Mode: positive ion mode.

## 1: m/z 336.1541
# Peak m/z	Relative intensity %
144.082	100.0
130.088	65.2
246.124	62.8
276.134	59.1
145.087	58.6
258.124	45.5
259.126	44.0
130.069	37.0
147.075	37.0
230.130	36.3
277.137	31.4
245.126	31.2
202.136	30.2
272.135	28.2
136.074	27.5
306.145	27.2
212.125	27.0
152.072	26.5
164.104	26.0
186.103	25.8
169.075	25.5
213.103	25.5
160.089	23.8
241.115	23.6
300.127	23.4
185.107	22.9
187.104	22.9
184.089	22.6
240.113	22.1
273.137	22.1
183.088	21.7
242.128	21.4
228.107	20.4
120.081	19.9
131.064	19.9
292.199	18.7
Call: Losses from the precursor: CH2O to 306.145, C2H4O2 to 276.134. tR 76 s.

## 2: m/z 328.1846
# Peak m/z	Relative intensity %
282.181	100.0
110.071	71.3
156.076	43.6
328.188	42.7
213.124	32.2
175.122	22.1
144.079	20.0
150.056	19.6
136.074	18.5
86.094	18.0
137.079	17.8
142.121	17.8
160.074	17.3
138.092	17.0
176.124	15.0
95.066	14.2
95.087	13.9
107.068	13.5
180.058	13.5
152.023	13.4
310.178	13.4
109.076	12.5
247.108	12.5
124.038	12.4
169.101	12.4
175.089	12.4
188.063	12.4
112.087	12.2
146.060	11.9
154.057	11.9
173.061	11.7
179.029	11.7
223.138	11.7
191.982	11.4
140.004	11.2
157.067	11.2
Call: Formula candidates: C15H26N3O5+ 0.34. Losses from the precursor: CH2O2 to 282.181. Low-mass fragments fit 107.068 C4H11O3+, 95.087 C7H11+. tR 79 s.

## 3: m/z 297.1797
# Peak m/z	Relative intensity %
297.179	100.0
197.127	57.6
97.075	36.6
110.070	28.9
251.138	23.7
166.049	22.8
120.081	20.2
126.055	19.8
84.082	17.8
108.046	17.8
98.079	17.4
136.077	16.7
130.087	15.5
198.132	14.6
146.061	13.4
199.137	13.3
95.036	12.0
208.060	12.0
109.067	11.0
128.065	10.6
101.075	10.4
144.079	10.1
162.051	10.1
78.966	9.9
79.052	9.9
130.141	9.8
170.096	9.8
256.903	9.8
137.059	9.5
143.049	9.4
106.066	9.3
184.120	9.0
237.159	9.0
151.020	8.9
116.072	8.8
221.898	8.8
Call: Losses from the precursor: C2H6O to 251.138, C2H4O2 to 237.159. Low-mass fragments fit 116.072 C5H10NO2+, 84.082 C5H10N+. Possible markers: 84.082 (lysine or pipecolate immonium). tR 83 s.

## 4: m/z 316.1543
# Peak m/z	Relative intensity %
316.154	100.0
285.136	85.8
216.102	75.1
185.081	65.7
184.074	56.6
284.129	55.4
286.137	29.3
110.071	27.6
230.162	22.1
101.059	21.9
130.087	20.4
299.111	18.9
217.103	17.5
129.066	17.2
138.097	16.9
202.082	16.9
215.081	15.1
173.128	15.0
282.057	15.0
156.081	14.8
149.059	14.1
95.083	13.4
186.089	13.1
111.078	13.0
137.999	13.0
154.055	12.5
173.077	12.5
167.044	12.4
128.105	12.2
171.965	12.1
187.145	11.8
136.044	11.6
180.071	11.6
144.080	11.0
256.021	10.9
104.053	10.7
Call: Losses from the precursor: CH4O to 284.129. tR 84 s.

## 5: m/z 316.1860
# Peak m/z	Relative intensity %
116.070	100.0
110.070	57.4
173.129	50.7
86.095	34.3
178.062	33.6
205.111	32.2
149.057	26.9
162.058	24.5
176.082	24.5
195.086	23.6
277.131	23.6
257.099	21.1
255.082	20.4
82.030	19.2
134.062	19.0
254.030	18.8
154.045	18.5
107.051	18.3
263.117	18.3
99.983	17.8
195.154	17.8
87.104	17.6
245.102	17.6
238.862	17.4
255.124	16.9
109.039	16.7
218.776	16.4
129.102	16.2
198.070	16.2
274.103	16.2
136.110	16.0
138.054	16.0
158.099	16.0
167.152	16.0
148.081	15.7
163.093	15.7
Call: Formula candidates: C14H26N3O5+ 0.10. Low-mass fragments fit 116.070 C5H10NO2+, 86.095 C5H12N+, 82.030 C4H4NO+. Possible markers: 86.095 (leucine or isoleucine immonium). tR 116 s.

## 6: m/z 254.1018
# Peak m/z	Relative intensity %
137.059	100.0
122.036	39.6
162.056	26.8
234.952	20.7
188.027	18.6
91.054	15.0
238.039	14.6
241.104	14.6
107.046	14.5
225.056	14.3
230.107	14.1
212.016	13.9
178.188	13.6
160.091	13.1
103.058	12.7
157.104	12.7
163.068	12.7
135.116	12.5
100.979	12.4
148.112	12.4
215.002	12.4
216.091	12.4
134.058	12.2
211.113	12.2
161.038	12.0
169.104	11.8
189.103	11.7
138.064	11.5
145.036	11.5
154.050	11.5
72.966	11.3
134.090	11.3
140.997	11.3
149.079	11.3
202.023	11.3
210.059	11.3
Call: Tentative composition C12H16NO5+. Much of the strong signal is not assigned to this ion. tR 117 s.

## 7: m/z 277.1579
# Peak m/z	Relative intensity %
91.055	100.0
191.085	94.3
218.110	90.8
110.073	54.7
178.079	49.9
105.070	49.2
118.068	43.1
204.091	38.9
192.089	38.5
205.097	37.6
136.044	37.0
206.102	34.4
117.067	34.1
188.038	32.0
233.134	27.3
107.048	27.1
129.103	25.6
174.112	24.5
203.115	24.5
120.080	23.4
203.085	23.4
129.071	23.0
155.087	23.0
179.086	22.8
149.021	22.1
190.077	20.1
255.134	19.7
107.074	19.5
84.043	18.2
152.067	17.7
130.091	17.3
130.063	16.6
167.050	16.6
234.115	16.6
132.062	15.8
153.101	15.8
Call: Formula candidates: C12H25N2O3S+ 0.30. tR 140 s.

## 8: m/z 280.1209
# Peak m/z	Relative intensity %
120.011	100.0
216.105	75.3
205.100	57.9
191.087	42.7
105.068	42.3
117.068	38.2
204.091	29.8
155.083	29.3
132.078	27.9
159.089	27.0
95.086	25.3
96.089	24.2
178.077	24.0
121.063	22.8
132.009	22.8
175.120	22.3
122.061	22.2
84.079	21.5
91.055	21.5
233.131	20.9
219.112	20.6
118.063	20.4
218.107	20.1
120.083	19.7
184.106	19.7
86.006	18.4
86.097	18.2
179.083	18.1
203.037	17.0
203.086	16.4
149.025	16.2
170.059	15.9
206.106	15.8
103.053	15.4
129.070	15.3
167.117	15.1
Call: Losses from the precursor: CH2O2 + H2O to 216.105. Low-mass fragments fit 86.097 C5H12N+, 84.079 C5H10N+. Possible markers: 86.097 (leucine or isoleucine immonium), 84.079 (lysine or pipecolate immonium). tR 152 s.

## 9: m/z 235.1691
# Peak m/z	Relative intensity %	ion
137.060	100.0	C8H9O2+
192.007	20.3
220.006	17.5
160.995	15.5
129.073	15.1
149.097	13.0	C10H13O+
107.086	11.8	C8H11+
95.085	11.7	C7H11+
177.994	11.7
119.085	11.6	C9H11+
103.053	10.8	C8H7+
156.089	10.3
81.071	10.2	C6H9+
193.016	10.2
138.076	9.9
145.102	9.4	C11H13+
91.052	9.3	C7H7+
170.036	9.2
96.051	9.1
109.101	9.0	C8H13+
178.999	9.0
183.998	9.0
191.138	8.9
95.940	8.7
128.068	8.4
99.045	8.3	C5H7O2+
120.083	8.3
175.084	8.3
107.047	8.0
142.067	8.0
147.077	8.0
151.982	8.0
174.813	8.0
208.003	8.0
122.036	7.9
108.089	7.8
Call: Tentative composition C15H23O2+. (p = 0.80). tR 176 s.
Structure candidates for C15H22O2 [M+H]+, most likely first: heptyl 2-phenylacetate, CCCCCCCOC(=O)Cc1ccccc1, p=8%; 4-Octylbenzoic acid, CCCCCCCCc1ccc(C(=O)O)cc1, p=4%; none of these, p=88%

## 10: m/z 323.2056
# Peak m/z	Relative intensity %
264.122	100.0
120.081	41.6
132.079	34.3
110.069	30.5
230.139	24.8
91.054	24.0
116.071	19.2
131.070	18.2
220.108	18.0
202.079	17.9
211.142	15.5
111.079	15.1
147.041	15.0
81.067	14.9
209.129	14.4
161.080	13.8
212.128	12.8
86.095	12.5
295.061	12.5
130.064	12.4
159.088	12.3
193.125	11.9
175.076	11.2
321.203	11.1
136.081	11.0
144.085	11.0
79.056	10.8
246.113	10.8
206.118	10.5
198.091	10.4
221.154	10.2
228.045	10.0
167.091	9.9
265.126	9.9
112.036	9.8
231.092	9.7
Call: Low-mass fragments fit 116.071 C5H10NO2+, 86.095 C5H12N+. tR 228 s.

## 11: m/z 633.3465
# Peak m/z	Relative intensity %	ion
341.185	100.0
263.136	72.0
339.170	67.3
120.081	62.4	C8H10N+
325.191	61.8	C20H25N2O2+
311.174	56.2
359.196	53.6	C20H27N2O4+
261.158	52.8
353.185	47.6
300.159	45.3	C18H22NO3+
361.208	38.0
116.070	36.4	C5H10NO2+
466.273	35.5
387.193	35.2	C21H27N2O5+
398.155	34.0
343.165	33.1
344.177	33.1	C22H22N3O+
229.157	32.0
249.129	31.5	C18H17O+
405.197	30.5	C16H29N4O8+
264.124	29.6	C14H18NO4+
248.128	29.3	C14H18NO3+
313.191	29.2
177.056	28.4	C10H9O3+
312.177	28.2
345.164	27.2
377.207	25.9
111.045	25.7	C6H7O2+
266.142	25.3
184.078	24.3
360.194	24.1
372.178	24.0
86.098	22.6	C5H12N+
500.285	22.5
233.165	22.2	C14H21N2O+
277.189	21.9
Call: Tentative composition C32H49N4O9+. Another ion of the same compound would help confirm this. (p = 0.58). tR 232 s.

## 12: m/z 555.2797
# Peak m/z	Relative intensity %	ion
162.055	100.0	C9H8NO2+
231.113	84.7	C13H15N2O2+
120.080	61.0	C8H10N+
116.070	26.6	C5H10NO2+
247.142	20.6
275.138	19.8	C15H19N2O3+
163.059	18.9
232.115	16.7
263.139	16.6	C14H19N2O3+
177.055	14.5	C10H9O3+
180.065	14.2	C9H10NO3+
267.172	13.1
503.313	11.7
248.146	11.0	C18H18N+
184.075	10.6	C12H10NO+
159.114	9.6	C7H15N2O2+
455.285	9.5	C27H39N2O4+
177.093	9.0
134.058	8.2
474.304	6.8
553.346	6.3
256.193	6.1
133.099	6.1	C10H13+
163.115	5.9
265.155	5.7
145.032	5.5
148.074	5.5
537.268	5.5	C29H37N4O6+
352.245	5.5
151.072	5.4	C4H11N2O4+
276.138	5.4	C19H18NO+
269.186	5.3	C14H25N2O3+
137.059	5.3	C8H9O2+
169.130	5.3
355.267	5.3
219.144	5.2	C8H19N4O3+
Call: Likely formula C29H38N4O7 ([M+H]+, ion C29H39N4O7+). (p = 0.82). tR 283 s.
Structure candidates for C29H38N4O7 [M+H]+, most likely first: CC(C)CC(N)C(=O)NC(C(=O)NC(Cc1ccccc1)C(=O)N1CCCC1C(=O)O)C(O)c1ccc(O)cc1 (in silico), p=14%; CC(C)CC(NC(=O)C(N)C(O)c1ccc(O)cc1)C(=O)NC(Cc1ccccc1)C(=O)N1CCCC1C(=O)O (in silico), p=3%; none of these, p=83%

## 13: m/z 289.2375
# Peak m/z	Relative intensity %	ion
105.070	100.0	C8H9+
95.084	77.8	C7H11+
109.101	73.4	C8H13+
119.085	71.5	C9H11+
93.070	71.2	C7H9+
147.116	61.4	C11H15+
161.133	59.3
121.100	56.6	C9H13+
135.117	44.4	C10H15+
91.053	43.4	C7H7+
133.099	43.3	C10H13+
107.085	39.8	C8H11+
217.195	37.8	C16H25+
111.082	35.5
123.116	24.7	C9H15+
145.101	24.1	C11H13+
235.205	23.4	C16H27O+
159.115	19.0
81.069	18.4	C6H9+
148.121	17.6
137.104	16.9
151.147	16.8	C11H19+
253.216	16.7	C16H29O2+
139.109	16.5
137.129	16.4
149.130	16.1
153.127	16.1	C10H17O+
120.091	15.9
121.029	15.9
123.079	15.6	C8H11O+
143.082	15.5
175.149	15.5	C13H19+
98.104	15.3
124.125	14.4
107.050	14.0	C7H7O+
159.089	13.7
Call: Tentative composition C16H33O4+. (p = 0.68). tR 292 s.

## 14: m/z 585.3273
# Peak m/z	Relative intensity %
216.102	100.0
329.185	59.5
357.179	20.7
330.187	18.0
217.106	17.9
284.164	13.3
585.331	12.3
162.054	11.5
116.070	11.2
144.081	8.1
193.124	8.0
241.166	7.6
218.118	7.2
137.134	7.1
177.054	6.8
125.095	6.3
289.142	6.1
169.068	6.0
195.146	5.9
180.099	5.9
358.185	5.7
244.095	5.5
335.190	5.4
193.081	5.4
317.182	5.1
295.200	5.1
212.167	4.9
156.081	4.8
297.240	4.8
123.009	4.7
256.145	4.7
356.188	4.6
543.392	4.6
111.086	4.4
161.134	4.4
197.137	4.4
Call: Low-mass fragments fit 137.134 C10H17+, 116.070 C5H10NO2+. tR 310 s.

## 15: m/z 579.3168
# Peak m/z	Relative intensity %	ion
577.355	100.0
505.334	61.6
289.190	54.1	C17H25N2O2+
317.185	21.0
176.107	20.4	C11H14NO+
263.139	15.4	C14H19N2O3+
290.193	14.3
506.337	12.2
188.144	10.5	C13H18N+
116.070	9.8	C5H10NO2+
245.164	9.5	C15H21N2O+
120.081	6.2	C8H10N+
169.134	4.8	C9H17N2O+
318.189	4.5
158.097	4.4	C11H12N+
273.160	4.0
464.250	3.5
507.339	3.5
246.166	3.3
177.108	2.6
264.142	2.5
189.146	2.3
203.116	2.1
86.095	2.1
160.110	2.0
Call: Tentative composition C32H43N4O6+. (p = 0.59). tR 318 s.

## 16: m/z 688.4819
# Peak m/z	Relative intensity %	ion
131.070	100.0	C6H11O3+
335.223	26.2	C20H31O4+
189.110	20.7	C9H17O4+
117.093	20.6	C6H13O2+
190.113	20.1
305.195	20.1	C15H29O6+
336.221	17.3
685.439	17.3
247.151	15.9	C12H23O5+
621.423	15.4	C32H61O11+
175.133	14.8	C9H19O3+
379.210	14.3
149.138	13.8
245.045	13.8	C13H9O5+
277.215	13.7	C18H29O2+
228.047	13.3
363.132	12.9
115.076	12.8	C6H11O2+
686.431	12.7
351.209	12.2	C27H27+
688.482	12.2	C33H70NO13+ (precursor)
219.159	11.8	C11H23O4+
476.331	11.8
445.296	11.7
173.135	11.3
311.206	11.2	C14H31O7+
215.180	11.1	C16H23+
452.234	10.9
686.471	10.9
377.232	10.7	C22H33O5+
397.272	10.2
83.085	9.9	C6H11+
145.102	9.9	C11H13+
338.238	9.8
111.081	9.6	C7H11O+
243.143	9.6
Call: Tentative composition C33H70NO13+. Another ion of the same compound would help confirm this. (p = 0.68). tR 359 s.

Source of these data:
Sample origin: Mus musculus
MS platform: maXis
Method: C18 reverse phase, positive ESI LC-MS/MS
Treatment stage: Treatment
Material: feces
Treatment: drinking water only (control)
Time: day of treatment: d5
